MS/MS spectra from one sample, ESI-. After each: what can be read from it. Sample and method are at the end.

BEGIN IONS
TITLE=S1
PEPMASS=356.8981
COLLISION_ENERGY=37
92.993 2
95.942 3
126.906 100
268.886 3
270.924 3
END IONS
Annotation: Reads as inorganic or metal-containing ion. Estimated probability 0.65. Retention time: 23.4 min.

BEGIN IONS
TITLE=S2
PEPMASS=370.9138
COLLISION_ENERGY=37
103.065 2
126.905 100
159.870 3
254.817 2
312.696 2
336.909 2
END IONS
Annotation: Reads as inorganic or metal-containing ion. Estimated probability 0.65. Retention time: 23.4 min.

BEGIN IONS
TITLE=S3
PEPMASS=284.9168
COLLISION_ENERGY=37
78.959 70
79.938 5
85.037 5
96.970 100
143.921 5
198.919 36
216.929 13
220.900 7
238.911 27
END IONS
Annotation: Reads as inorganic or metal-containing ion. Estimated probability 0.80. Retention time: 23.4 min.

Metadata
Organism: Mus musculus
Acquired on: Thermo Q Exactive Plus Orbitrap
Treatment: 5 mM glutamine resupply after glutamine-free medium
Material: primary hepatocytes
Time: 60 min after glutamine
Genotype: wild type
Run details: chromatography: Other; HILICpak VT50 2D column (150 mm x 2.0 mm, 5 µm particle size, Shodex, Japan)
Data set: GLS2KO vs WT mouse hepatocytes
